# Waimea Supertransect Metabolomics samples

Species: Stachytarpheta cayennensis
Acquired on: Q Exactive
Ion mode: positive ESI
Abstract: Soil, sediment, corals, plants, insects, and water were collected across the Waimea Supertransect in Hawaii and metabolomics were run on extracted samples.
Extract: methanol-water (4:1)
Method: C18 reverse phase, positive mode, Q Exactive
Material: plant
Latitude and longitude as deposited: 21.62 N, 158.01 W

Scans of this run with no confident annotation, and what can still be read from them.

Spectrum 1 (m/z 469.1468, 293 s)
{"mz_array": [469.146,451.135,437.120,423.141,419.109,405.094,391.115,377.099,373.068,245.078,231.062,229.047,213.052,199.036,198.028,197.021], "intensity_array": [5.0,8.0,27.2,3.1,4.2,19.6,5.7,5.3,13.0,4.4,14.3,100.0,3.0,11.2,12.7,25.7], "ann": ["precursor","","C22H22NaO8+ (CH4O lost)","","","","C21H20NaO6+ (C2H6O3 lost)","C20H18NaO6+ (C3H8O3 lost)","","C12H14NaO4+","C11H12NaO4+","C11H10NaO4+","","C10H8NaO3+","C10H7NaO3+•","C10H6NaO3+"]}
-> Ion formula probably C23H26NaO9+. Possibly formed in the source. Estimated probability 0.69.

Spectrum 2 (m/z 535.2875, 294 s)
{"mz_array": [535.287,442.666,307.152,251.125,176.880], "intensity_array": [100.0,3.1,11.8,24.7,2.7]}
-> Ion formula probably C27H44NaO9+.

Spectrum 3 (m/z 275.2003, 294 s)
{"mz_array": [275.201,210.951,192.940,185.133,161.133,159.117,147.117,145.101,135.080,133.101,131.086,119.086,117.070,111.081,107.086,105.070,95.086,93.070,91.055,84.960,81.070,79.055], "intensity_array": [100.0,52.5,12.7,12.6,13.1,20.2,32.6,22.9,10.7,33.8,17.3,33.2,9.9,7.9,7.5,38.8,11.8,10.4,16.9,14.9,14.1,8.1], "ann": ["precursor","","","C14H17+ (C4H10O2 lost)","C12H17+","C12H15+","C11H15+","C11H13+","C9H11O+","C10H13+","C10H11+","C9H11+","C9H9+","C7H11O+","C8H11+","C8H9+","C7H11+","C7H9+","C7H7+","","C6H9+","C6H7+"]}
-> Composition C18H27O2+; not identified further. Class: Fatty Acyls. Estimated probability 1.00.

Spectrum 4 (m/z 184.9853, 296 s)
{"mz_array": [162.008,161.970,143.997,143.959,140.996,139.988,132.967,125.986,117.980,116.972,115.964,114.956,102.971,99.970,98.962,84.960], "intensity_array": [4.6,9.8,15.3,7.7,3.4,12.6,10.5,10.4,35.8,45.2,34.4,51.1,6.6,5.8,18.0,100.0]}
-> Likely inorganic or metal-containing ion. Estimated probability 0.80.

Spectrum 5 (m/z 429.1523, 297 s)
{"mz_array": [397.128,365.102,347.151,347.093,221.081,217.048,207.066,193.086,191.070,190.062,189.055,175.039,165.091,161.060,159.044,131.050,119.086], "intensity_array": [28.9,22.9,3.0,3.4,30.1,8.3,3.7,5.5,100.0,30.3,29.5,7.7,4.0,8.2,38.2,4.3,3.4], "ann": ["C22H21O7+ (CH4O lost)","C21H17O6+ (C2H8O2 lost)","","","C12H13O4+","","","C11H13O3+","C11H11O3+","C11H10O3+•","C11H9O3+","C10H7O3+","C10H13O2+","C10H9O2+","C10H7O2+","C9H7O+",""]}
-> Likely formula C23H24O8 ([M+H]+, ion C23H25O8+). Estimated probability 0.88.
Chance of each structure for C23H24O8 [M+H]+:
COC(=O)C=Cc1ccc(OCOc2ccc(C=CC(=O)OC)cc2OC)c(OC)c1 18%
COC(=O)C=Cc1cc(OC)c2c(c1)C(C(=O)OC)C(c1ccc(OC)c(OC)c1)O2 7%
not listed 75%

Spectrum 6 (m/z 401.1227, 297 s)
{"mz_array": [401.123,383.112,287.055,286.048,285.040,284.063,283.060,145.101,97.065], "intensity_array": [100.0,89.3,45.1,6.1,3.0,31.8,15.3,3.2,3.5], "ann": ["precursor","C21H19O7+ (H2O lost)","C15H11O6+","","","","C16H11O5+","",""]}
-> Likely formula C21H20O8 ([M+H]+, ion C21H21O8+). Estimated probability 0.88.

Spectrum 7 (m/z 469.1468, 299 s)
{"mz_array": [469.146,451.137,437.120,419.109,405.094,395.146,391.114,377.099,373.067,245.078,231.063,229.047,213.052,199.036,198.029,197.021], "intensity_array": [5.4,9.3,21.6,3.1,18.8,5.8,5.4,4.8,14.9,9.7,15.3,100.0,4.4,9.9,12.1,29.5], "ann": ["precursor","C23H24NaO8+ (H2O lost)","C22H22NaO8+ (CH4O lost)","","","C21H24NaO6+ (C2H2O3 lost)","","C20H18NaO6+ (C3H8O3 lost)","","C12H14NaO4+","C11H12NaO4+","C11H10NaO4+","C11H10NaO3+","C10H8NaO3+","C10H7NaO3+•","C10H6NaO3+"]}
-> Ion formula probably C23H26NaO9+. Possibly formed in the source. Estimated probability 0.69.

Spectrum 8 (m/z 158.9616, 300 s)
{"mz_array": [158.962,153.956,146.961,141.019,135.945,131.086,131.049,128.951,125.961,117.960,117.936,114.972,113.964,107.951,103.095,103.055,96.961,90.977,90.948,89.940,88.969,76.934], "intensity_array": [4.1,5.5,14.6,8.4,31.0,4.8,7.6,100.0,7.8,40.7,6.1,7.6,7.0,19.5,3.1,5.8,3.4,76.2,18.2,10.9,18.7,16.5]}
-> Likely inorganic or metal-containing ion. Estimated probability 0.80.

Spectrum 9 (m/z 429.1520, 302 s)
{"mz_array": [397.128,379.117,365.103,347.091,221.080,217.048,207.065,193.086,191.070,190.062,189.055,175.039,161.060,159.044,131.049,119.086], "intensity_array": [20.6,4.8,21.3,4.0,27.2,5.1,3.3,5.5,100.0,28.7,33.8,7.3,9.1,32.5,4.4,3.0], "ann": ["C22H21O7+ (CH4O lost)","C22H19O6+ (CH6O2 lost)","C21H17O6+ (C2H8O2 lost)","C21H15O5+ (C2H10O3 lost)","C12H13O4+","","","C11H13O3+","C11H11O3+","C11H10O3+•","C11H9O3+","C10H7O3+","C10H9O2+","C10H7O2+","C9H7O+",""]}
-> Likely formula C23H24O8 ([M+H]+, ion C23H25O8+). Estimated probability 0.88.
Chance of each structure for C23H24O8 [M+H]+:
COC(=O)C=Cc1ccc(OCOc2ccc(C=CC(=O)OC)cc2OC)c(OC)c1 18%
COC(=O)C=Cc1cc(OC)c2c(c1)C(C(=O)OC)C(c1ccc(OC)c(OC)c1)O2 7%
not listed 75%

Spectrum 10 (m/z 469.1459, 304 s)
{"mz_array": [469.144,451.136,437.121,419.109,405.094,391.116,377.099,373.068,245.079,231.062,229.047,213.052,199.036,198.029,197.021], "intensity_array": [5.7,9.3,22.7,3.3,17.6,4.7,4.8,15.6,7.0,16.8,100.0,3.7,11.9,15.7,23.5], "ann": ["precursor","C23H24NaO8+ (H2O lost)","C22H22NaO8+ (CH4O lost)","","","C21H20NaO6+ (C2H6O3 lost)","C20H18NaO6+ (C3H8O3 lost)","","C12H14NaO4+","C11H12NaO4+","C11H10NaO4+","","C10H8NaO3+","C10H7NaO3+•","C10H6NaO3+"]}
-> Ion formula probably C23H26NaO9+. Possibly formed in the source. Estimated probability 0.66.

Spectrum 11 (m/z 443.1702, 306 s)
{"mz_array": [411.143,379.117,351.123,347.091,319.096,315.066,291.101,287.070,259.075,221.081,193.086,191.070,189.054,165.091,161.059,159.044,129.033], "intensity_array": [5.5,11.7,11.4,25.9,20.3,5.5,6.6,8.4,5.0,100.0,19.2,12.7,57.0,9.5,26.8,7.9,6.0], "ann": ["C23H23O7+ (CH4O lost)","C22H19O6+ (C2H8O2 lost)","C21H19O5+ (C3H8O3 lost)","C21H15O5+ (C3H12O3 lost)","","","C19H15O3+","","","C12H13O4+","C11H13O3+","C11H11O3+","C11H9O3+","C10H13O2+","C10H9O2+","C10H7O2+","C9H5O+"]}
-> Ion formula probably C24H27O8+. Estimated probability 0.66.

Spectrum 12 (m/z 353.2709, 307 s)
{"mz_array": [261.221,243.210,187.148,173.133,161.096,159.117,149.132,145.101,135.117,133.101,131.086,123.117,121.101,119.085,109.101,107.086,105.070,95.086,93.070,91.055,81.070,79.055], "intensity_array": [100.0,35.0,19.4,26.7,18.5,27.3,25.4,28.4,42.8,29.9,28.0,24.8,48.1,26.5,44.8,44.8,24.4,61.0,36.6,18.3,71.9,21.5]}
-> Small ions: 149.132 C11H17+, 145.101 C11H13+, 135.117 C10H15+, 133.101 C10H13+, 131.086 C10H11+, 123.117 C9H15+, 121.101 C9H13+, 119.085 C9H11+, 109.101 C8H13+, 107.086 C8H11+, 105.070 C8H9+, 95.086 C7H11+, 93.070 C7H9+, 81.070 C6H9+. No confident formula. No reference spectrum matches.

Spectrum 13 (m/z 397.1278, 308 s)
{"mz_array": [379.308,365.100,283.243,253.195,215.180,191.070,190.062,189.054,175.039,171.117,161.133,159.117,159.044,157.101,147.116,145.101,143.086,133.101,119.086,109.101,105.070,81.070], "intensity_array": [12.2,16.4,8.2,69.2,10.4,100.0,30.5,56.0,8.4,7.5,10.9,8.4,46.9,12.8,13.5,7.5,6.3,5.6,6.7,7.1,8.8,10.0], "ann": ["","","","","","C11H11O3+","C11H10O3+•","C11H9O3+","C10H7O3+","C13H15+","","C12H15+","C10H7O2+","C12H13+","C11H15+","C11H13+","C11H11+","C10H13+","C9H11+","C8H13+","C8H9+","C6H9+"]}
-> Likely formula C22H20O7 ([M+H]+, ion C22H21O7+). Estimated probability 0.76.
Chance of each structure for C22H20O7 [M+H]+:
COc1cc2c(cc1OC)C1C(CO2)Oc2c(ccc3occc23)C1OC(C)=O 14%
COCc1c(C(=O)OCC(=O)c2ccc3c(c2)OCCCO3)oc2ccccc12 3%
not listed 83%

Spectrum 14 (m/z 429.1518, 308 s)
{"mz_array": [397.128,365.101,347.092,337.109,221.080,217.047,193.086,191.070,190.062,189.055,175.039,165.091,161.060,159.044,131.049], "intensity_array": [30.0,20.9,5.3,3.9,24.5,5.7,3.9,100.0,39.5,27.4,6.5,3.8,5.9,36.8,4.7], "ann": ["C22H21O7+ (CH4O lost)","C21H17O6+ (C2H8O2 lost)","C21H15O5+ (C2H10O3 lost)","","","","","C11H11O3+","C11H10O3+•","C11H9O3+","C10H7O3+","","C10H9O2+","C10H7O2+","C9H7O+"]}
-> Likely formula C23H24O8 ([M+H]+, ion C23H25O8+). Estimated probability 0.88.
Chance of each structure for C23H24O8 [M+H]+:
COC(=O)C=Cc1ccc(OCOc2ccc(C=CC(=O)OC)cc2OC)c(OC)c1 18%
COC(=O)C=Cc1cc(OC)c2c(c1)C(C(=O)OC)C(c1ccc(OC)c(OC)c1)O2 7%
not listed 75%

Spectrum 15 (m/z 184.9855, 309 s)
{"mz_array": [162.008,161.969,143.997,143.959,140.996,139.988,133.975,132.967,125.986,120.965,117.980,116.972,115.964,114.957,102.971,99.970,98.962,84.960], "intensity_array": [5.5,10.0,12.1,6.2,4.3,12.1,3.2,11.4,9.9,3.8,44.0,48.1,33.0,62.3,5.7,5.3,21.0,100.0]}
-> Likely inorganic or metal-containing ion. Estimated probability 0.80.

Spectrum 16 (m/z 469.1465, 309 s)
{"mz_array": [469.146,451.136,437.120,423.142,419.110,405.094,395.147,391.114,377.101,373.068,245.078,231.063,229.047,217.084,213.052,199.036,198.029,197.021], "intensity_array": [7.1,11.9,26.5,4.0,5.4,17.7,3.8,6.8,4.4,15.4,10.8,15.7,100.0,3.2,3.7,12.4,13.4,21.9], "ann": ["precursor","C23H24NaO8+ (H2O lost)","C22H22NaO8+ (CH4O lost)","","","","","","C20H18NaO6+ (C3H8O3 lost)","","C12H14NaO4+","C11H12NaO4+","C11H10NaO4+","","","C10H8NaO3+","C10H7NaO3+•","C10H6NaO3+"]}
-> Ion formula probably C23H26NaO9+. Possibly formed in the source. Estimated probability 0.76.

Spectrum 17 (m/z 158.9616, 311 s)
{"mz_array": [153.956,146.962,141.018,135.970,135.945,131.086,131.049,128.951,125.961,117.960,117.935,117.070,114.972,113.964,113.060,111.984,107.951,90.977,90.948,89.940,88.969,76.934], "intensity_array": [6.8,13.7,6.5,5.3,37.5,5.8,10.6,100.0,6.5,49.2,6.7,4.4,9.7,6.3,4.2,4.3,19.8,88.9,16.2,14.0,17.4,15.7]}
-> Likely inorganic or metal-containing ion. Estimated probability 0.80.

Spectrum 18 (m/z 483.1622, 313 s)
{"mz_array": [483.162,451.137,423.142,419.109,395.145,391.116,245.078,217.084,213.052,198.028,149.095,130.086], "intensity_array": [23.7,34.1,17.5,25.2,12.6,24.2,100.0,36.8,22.0,8.7,5.1,5.1], "ann": ["precursor","C23H24NaO8+ (CH4O lost)","C22H24NaO7+ (C2H4O2 lost)","","","C21H20NaO6+ (C3H8O3 lost)","C12H14NaO4+","C11H14NaO3+","C11H10NaO3+","","",""]}
-> Ion formula probably C24H28NaO9+. Estimated probability 0.62.
Chance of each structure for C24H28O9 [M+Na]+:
COC(=O)C=CC1=CC2C(=O)C(OC)(OC)C1C(C(=O)OC)C2c1ccc(OC)c(OC)c1 36%
not listed 64%

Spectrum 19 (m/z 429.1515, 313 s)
{"mz_array": [397.127,365.100,347.091,337.104,221.080,217.048,193.086,191.070,190.062,189.054,175.039,165.091,161.059,159.044,131.049], "intensity_array": [23.6,19.1,5.2,3.5,29.2,8.4,6.8,100.0,30.0,32.7,5.9,3.9,4.8,39.3,5.2], "ann": ["","","","","C12H13O4+","C10H10NaO4+","C11H13O3+","C11H11O3+","C11H10O3+•","C11H9O3+","C10H7O3+","","C10H9O2+","C10H7O2+","C9H7O+"]}
-> Ion formula probably C21H26NaO8+. This ion alone may not settle the call. Estimated probability 0.74.

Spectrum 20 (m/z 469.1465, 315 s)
{"mz_array": [469.145,451.136,437.121,419.108,405.095,391.115,377.100,373.068,345.073,245.079,231.063,229.047,217.084,213.052,199.036,198.029,197.021], "intensity_array": [8.8,12.4,22.2,3.8,14.7,5.6,4.9,14.6,3.1,17.3,11.4,100.0,6.7,5.0,11.9,15.9,26.9], "ann": ["precursor","C23H24NaO8+ (H2O lost)","C22H22NaO8+ (CH4O lost)","","","C21H20NaO6+ (C2H6O3 lost)","C20H18NaO6+ (C3H8O3 lost)","","","C12H14NaO4+","C11H12NaO4+","C11H10NaO4+","C11H14NaO3+","C11H10NaO3+","C10H8NaO3+","C10H7NaO3+•","C10H6NaO3+"]}
-> Ion formula probably C23H26NaO9+. Possibly formed in the source. Estimated probability 0.72.

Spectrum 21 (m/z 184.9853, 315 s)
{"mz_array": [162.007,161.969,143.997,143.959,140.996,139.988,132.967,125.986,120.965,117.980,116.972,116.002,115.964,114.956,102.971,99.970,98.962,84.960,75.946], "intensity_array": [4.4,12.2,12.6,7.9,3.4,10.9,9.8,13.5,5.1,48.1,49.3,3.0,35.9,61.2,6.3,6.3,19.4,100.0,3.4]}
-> Likely inorganic or metal-containing ion. Estimated probability 0.80.

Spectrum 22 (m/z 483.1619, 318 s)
{"mz_array": [483.163,451.135,428.272,423.140,419.111,391.116,359.091,330.721,275.088,245.078,244.072,217.084,135.081,119.086], "intensity_array": [5.5,48.9,5.0,8.5,12.2,11.6,5.3,4.0,12.4,32.9,12.8,8.9,12.4,100.0], "ann": ["precursor","","","","","C21H20NaO6+ (C3H8O3 lost)","","","","C12H14NaO4+","","C11H14NaO3+","C9H11O+","C9H11+"]}
-> Likely formula C24H28O9 ([M+Na]+, ion C24H28NaO9+). Estimated probability 0.83.
Chance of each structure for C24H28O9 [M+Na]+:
COC(=O)C=CC1=CC2C(=O)C(OC)(OC)C1C(C(=O)OC)C2c1ccc(OC)c(OC)c1 44%
CC=CC1=CC2(OC)C(=O)C(OC)(OC)C1C(C(=O)OC)C2c1cc(OC)c2c(c1)OCO2 (in silico) 3%
not listed 53%
